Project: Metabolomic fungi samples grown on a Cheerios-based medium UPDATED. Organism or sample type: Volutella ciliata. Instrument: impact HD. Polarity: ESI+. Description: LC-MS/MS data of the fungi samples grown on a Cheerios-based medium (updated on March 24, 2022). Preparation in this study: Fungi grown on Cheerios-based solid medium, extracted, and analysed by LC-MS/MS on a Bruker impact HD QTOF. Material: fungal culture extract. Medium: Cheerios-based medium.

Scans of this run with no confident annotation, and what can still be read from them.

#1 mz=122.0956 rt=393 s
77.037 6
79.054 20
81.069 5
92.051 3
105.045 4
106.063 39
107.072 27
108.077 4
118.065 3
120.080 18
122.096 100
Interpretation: C8H12N+; most likely C8H11N as [M+H]+. No structure assigned.

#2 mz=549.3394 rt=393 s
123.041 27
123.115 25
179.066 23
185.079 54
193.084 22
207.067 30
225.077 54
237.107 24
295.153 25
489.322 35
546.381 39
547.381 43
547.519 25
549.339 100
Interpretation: Tentative composition C29H50NaO8+.
Fragment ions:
- 179.066 = C8H12NaO3+
- 185.079 = C9H13O4+
- 193.084 = C11H13O3+
- 295.153 = C16H23O5+
- 549.339 = C29H50NaO8+ (precursor)

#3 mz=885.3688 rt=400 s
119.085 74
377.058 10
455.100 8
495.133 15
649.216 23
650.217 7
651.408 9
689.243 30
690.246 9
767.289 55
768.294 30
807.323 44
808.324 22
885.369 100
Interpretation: Tentatively CC(C)(c1ccccc1)c1ccc(OP2(=O)OCC3(CO2)COP(=O)(Oc2ccc(C(C)(C)c4ccccc4)cc2C(C)(C)c2ccccc2)OC3)c(C(C)(C)c2ccccc2)c1 (C53H58O8P2, [M+H]+).
Candidates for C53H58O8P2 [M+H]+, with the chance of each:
- CC(C)(c1ccccc1)c1ccc(OP2(=O)OCC3(CO2)COP(=O)(Oc2ccc(C(C)(C)c4ccccc4)cc2C(C)(C)c2ccccc2)OC3)c(C(C)(C)c2ccccc2)c1 (0.54)
- none of these (0.46)
Fragment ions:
- 119.085 = C9H11+
- 455.100 = C20H25O8P2+
- 808.324 = C47H54O8P2+•
- 885.369 = C53H59O8P2+ (precursor)

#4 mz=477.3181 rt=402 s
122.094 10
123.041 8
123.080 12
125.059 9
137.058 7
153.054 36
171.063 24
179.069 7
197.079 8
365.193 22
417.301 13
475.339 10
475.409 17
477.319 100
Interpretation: C26H46NaO6+; most likely C26H46O6 as [M+Na]+. No structure assigned. A better scan would help confirm this.
Fragment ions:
- 125.059 = C7H9O2+
- 137.058 = C8H9O2+
- 153.054 = C8H9O3+
- 179.069 = C10H11O3+
- 197.079 = C10H13O4+
- 365.193 = C18H30NaO6+ (C8H16 lost)
- 477.319 = C26H46NaO6+ (precursor)

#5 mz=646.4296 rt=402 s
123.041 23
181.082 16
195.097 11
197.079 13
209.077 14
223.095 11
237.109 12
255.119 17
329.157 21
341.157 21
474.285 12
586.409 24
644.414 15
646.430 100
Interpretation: Mass differences fit C2H4O2 to 586.409.

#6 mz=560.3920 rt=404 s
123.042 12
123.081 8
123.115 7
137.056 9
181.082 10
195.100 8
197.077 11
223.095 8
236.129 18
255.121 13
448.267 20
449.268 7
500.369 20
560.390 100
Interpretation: Tentative composition C31H55NNaO6+. A better scan would help confirm this.
Fragment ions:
- 137.056 = C6H10NaO2+
- 181.082 = C8H14NaO3+
- 195.100 = C11H15O3+
- 197.077 = C8H14NaO4+
- 223.095 = C12H15O4+
- 255.121 = C13H19O5+
- 448.267 = C23H39NNaO6+ (C8H16 lost)
- 500.369 = C29H51NNaO4+ (C2H4O2 lost)
- 560.390 = C31H55NNaO6+ (precursor)

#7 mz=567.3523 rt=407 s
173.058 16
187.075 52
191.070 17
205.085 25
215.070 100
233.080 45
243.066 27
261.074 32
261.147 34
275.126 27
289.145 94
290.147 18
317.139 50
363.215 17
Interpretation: No confident match or formula.

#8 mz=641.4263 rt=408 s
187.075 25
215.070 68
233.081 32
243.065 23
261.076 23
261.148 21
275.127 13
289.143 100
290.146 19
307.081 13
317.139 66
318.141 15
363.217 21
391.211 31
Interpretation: Tentative composition C35H61O10+. Another ion of the same compound would help confirm this.
Fragment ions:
- 187.075 = C12H11O2+
- 215.070 = C13H11O3+
- 233.081 = C13H13O4+
- 243.065 = C14H11O4+
- 261.076 = C14H13O5+
- 261.148 = C16H21O3+
- 275.127 = C16H19O4+
- 289.143 = C17H21O4+
- 307.081 = C15H15O7+
- 363.217 = C21H31O5+

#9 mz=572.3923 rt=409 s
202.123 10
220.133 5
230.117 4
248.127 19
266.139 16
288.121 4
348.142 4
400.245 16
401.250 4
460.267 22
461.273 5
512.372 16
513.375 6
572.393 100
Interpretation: Mass differences fit C2H4O2 to 512.372.

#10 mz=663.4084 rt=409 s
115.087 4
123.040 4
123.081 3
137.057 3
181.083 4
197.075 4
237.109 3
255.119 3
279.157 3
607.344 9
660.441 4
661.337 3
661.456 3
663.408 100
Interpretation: C35H60NaO10+; most likely C35H60O10 as [M+Na]+. No structure assigned. A better scan would help confirm this.
Fragment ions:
- 137.057 = C6H10NaO2+
- 181.083 = C8H14NaO3+
- 237.109 = C11H18NaO4+
- 255.119 = C11H20NaO5+
- 607.344 = C31H52NaO10+ (C4H8 lost)
- 663.408 = C35H60NaO10+ (precursor)

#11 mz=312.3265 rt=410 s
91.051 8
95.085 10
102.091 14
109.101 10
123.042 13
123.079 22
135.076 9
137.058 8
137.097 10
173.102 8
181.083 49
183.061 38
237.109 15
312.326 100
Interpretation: Tentative composition C20H42NO+. This spectrum alone may not be enough to confirm it. Much of the strong signal is not assigned to this ion.

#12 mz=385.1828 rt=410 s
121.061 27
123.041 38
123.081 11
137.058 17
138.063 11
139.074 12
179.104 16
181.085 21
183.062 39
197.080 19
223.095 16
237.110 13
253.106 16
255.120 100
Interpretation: Tentative composition C17H30NaO8+.
Fragment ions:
- 137.058 = C6H10NaO2+
- 179.104 = C9H16NaO2+
- 181.085 = C10H13O3+
- 183.062 = C7H12NaO4+
- 197.080 = C10H13O4+ (C7H17NaO4 lost)
- 255.120 = C11H20NaO5+ (C6H10O3 lost)

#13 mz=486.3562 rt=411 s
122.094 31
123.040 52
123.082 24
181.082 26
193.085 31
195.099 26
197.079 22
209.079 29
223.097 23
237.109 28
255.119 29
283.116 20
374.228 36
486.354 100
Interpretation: No annotation.

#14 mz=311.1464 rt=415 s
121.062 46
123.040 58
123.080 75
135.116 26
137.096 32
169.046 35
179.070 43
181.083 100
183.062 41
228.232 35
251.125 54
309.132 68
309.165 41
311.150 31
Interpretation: Mass differences fit C2H4O2 to 251.125. By mass alone: 137.096 C9H13O+, 135.116 C10H15+.

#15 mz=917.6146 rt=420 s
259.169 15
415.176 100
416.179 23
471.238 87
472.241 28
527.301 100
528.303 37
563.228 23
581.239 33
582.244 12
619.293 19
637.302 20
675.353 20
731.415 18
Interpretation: Tentative composition C56H85O10+.
Fragment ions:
- 259.169 = C17H23O2+
- 471.238 = C27H35O7+
- 527.301 = C31H43O7+
- 581.239 = C32H37O10+
- 675.353 = C40H51O9+
- 731.415 = C44H59O9+ (C12H26O lost)

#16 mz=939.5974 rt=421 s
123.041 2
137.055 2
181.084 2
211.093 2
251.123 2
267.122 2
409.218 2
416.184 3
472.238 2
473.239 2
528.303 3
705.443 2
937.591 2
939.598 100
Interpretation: Tentatively CC(C)(C)c1cc(CCC(=O)OCC(CO)(COC(=O)CCc2cc(C(C)(C)C)c(O)c(C(C)(C)C)c2)COC(=O)CCc2cc(C(C)(C)C)c(O)c(C(C)(C)C)c2)cc(C(C)(C)C)c1O (C56H84O10, [M+Na]+). Another ion of the same compound would help confirm this.
Fragment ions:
- 181.084 = C10H13O3+
- 211.093 = C9H16NaO4+
- 267.122 = C14H19O5+
- 409.218 = C20H34NaO7+
- 472.238 = C34H32O2+•
- 473.239 = C23H37O10+
- 528.303 = C29H45NaO7+•
- 705.443 = C45H62NaO5+

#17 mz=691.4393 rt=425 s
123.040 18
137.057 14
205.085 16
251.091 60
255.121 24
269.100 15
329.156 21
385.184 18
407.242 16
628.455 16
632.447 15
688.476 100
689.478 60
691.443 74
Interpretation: Not annotated.

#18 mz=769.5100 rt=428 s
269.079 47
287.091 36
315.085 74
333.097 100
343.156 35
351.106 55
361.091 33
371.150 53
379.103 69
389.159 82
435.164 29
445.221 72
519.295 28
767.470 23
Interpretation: Tentative composition C42H73O12+. Another ion of the same compound would help confirm this.
Fragment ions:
- 269.079 = C16H13O4+
- 287.091 = C16H15O5+
- 315.085 = C17H15O6+
- 333.097 = C17H17O7+
- 351.106 = C17H19O8+
- 361.091 = C18H17O8+
- 389.159 = C21H25O7+

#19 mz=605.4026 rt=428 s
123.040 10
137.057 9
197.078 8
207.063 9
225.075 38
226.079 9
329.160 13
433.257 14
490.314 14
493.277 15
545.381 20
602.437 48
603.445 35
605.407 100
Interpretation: Mass differences fit C2H4O2 to 545.381.

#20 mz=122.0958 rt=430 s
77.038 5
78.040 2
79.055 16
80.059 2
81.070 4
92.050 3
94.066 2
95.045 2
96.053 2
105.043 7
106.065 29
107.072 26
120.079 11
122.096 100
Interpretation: C8H12N+; most likely C8H11N as [M+H]+. No structure assigned. A better scan would help confirm this.
Candidates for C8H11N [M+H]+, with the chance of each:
- 2,4,6-Trimethylpyridine, Cc1cc(C)nc(C)c1 (0.28)
- 2,3,6-trimethylpyridine, Cc1ccc(C)c(C)n1 (0.03)
- none of these (0.69)
Fragment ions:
- 77.038 = C6H5+ (C2H7N lost)
- 81.070 = C6H9+ (C2H3N lost)
- 92.050 = C6H6N+ (C2H6 lost)
- 106.065 = C7H8N+ (CH4 lost)
- 107.072 = C7H9N+•
- 122.096 = C8H12N+ (precursor)

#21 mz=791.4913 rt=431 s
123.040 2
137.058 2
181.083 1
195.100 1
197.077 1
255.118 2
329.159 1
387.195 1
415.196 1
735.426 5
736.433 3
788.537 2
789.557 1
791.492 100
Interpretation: Tentative composition C42H72NaO12+.
Fragment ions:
- 181.083 = C8H14NaO3+
- 195.100 = C11H15O3+
- 197.077 = C8H14NaO4+
- 255.118 = C11H20NaO5+
- 329.159 = C16H25O7+
- 387.195 = C26H27O3+
- 415.196 = C20H31O9+
- 735.426 = C38H64NaO12+ (C4H8 lost)
- 736.433 = C38H65NaO12+•
- 791.492 = C42H72NaO12+ (precursor)

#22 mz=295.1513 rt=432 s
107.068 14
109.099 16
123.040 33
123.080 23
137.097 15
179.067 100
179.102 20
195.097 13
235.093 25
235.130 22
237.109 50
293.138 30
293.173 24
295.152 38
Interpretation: Tentative composition C14H24NaO5+.
Candidates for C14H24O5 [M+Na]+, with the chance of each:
- 1,2-bis[(4S)-2,2-dimethyl-1,3-dioxolan-4-yl]but-3-en-2-ol, C=CC(O)(CC1COC(C)(C)O1)C1COC(C)(C)O1 (0.15)
- none of these (0.85)
Fragment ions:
- 179.067 = C8H12NaO3+ (C6H12O2 lost)
- 235.093 = C11H16NaO4+ (C3H8O lost)
- 235.130 = C12H20NaO3+ (C2H4O2 lost)
- 237.109 = C11H18NaO4+ (C3H6O lost)
- 295.152 = C14H24NaO5+ (precursor)

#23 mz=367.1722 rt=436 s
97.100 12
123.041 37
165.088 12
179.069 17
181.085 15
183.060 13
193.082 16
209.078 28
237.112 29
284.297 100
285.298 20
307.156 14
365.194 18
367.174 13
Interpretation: Tentative composition C17H28NaO7+. This spectrum alone may not be enough to confirm it.
Fragment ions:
- 97.100 = C7H13+
- 165.088 = C8H14NaO2+
- 179.069 = C10H11O3+ (C7H17NaO4 lost)
- 181.085 = C10H13O3+ (C7H15NaO4 lost)
- 193.082 = C9H14NaO3+ (C8H14O4 lost)
- 237.112 = C13H17O4+ (C4H11NaO3 lost)
- 367.174 = C17H28NaO7+ (precursor)

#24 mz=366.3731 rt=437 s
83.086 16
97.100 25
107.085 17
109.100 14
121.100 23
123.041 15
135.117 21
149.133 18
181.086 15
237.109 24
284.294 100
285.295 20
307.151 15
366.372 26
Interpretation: The ion is C24H48NO+.

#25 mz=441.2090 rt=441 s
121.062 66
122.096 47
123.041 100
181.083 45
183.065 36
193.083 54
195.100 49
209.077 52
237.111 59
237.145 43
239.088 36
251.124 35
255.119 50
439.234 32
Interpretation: C20H34NaO9+; most likely C20H34O9 as [M+Na]+. No structure assigned. A better scan would help confirm this.
Fragment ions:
- 121.062 = C6H10NaO+
- 181.083 = C8H14NaO3+
- 183.065 = C9H11O4+
- 193.083 = C9H14NaO3+
- 195.100 = C11H15O3+
- 237.111 = C13H17O4+
- 237.145 = C12H22NaO3+
- 239.088 = C10H16NaO5+
- 251.124 = C12H20NaO4+ (C8H14O5 lost)
- 255.119 = C11H20NaO5+ (C9H14O4 lost)

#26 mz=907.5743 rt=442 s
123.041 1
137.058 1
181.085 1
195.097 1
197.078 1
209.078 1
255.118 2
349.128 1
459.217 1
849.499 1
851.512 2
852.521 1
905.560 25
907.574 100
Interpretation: Tentative composition C48H84NaO14+. A better scan would help confirm this.

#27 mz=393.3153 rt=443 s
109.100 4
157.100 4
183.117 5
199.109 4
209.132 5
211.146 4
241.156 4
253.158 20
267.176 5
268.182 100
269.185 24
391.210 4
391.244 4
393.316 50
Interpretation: C28H41O+; most likely C28H40O as [M+H]+. No structure assigned. A better scan would help confirm this.
Candidates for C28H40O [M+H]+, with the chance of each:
- ergosta-4,6,8,22-tetraen-3-one, CC(C)C(C)C=CC(C)C1CCC2C3=C(CCC21C)C1(C)CCC(=O)C=C1C=C3 (0.30)
- none of these (0.70)
Fragment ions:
- 109.100 = C8H13+
- 183.117 = C14H15+
- 209.132 = C16H17+ (C12H24O lost)
- 253.158 = C18H21O+ (C10H20 lost)
- 268.182 = C19H24O+•
- 393.316 = C28H41O+ (precursor)

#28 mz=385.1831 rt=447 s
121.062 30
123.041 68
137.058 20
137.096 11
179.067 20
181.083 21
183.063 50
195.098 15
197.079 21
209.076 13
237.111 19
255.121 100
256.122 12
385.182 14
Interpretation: Tentative composition C17H30NaO8+.
Fragment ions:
- 121.062 = C6H10NaO+
- 137.096 = C9H13O+
- 179.067 = C8H12NaO3+
- 181.083 = C8H14NaO3+
- 183.063 = C7H12NaO4+
- 195.098 = C9H16NaO3+ (C8H14O5 lost)
- 197.079 = C10H13O4+ (C7H17NaO4 lost)
- 255.121 = C13H19O5+ (C4H11NaO3 lost)
- 385.182 = C17H30NaO8+ (precursor)

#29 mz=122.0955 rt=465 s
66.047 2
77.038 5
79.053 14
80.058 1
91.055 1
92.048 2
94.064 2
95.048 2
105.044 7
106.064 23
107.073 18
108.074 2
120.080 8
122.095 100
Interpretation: C8H12N+; most likely C8H11N as [M+H]+. No structure assigned.
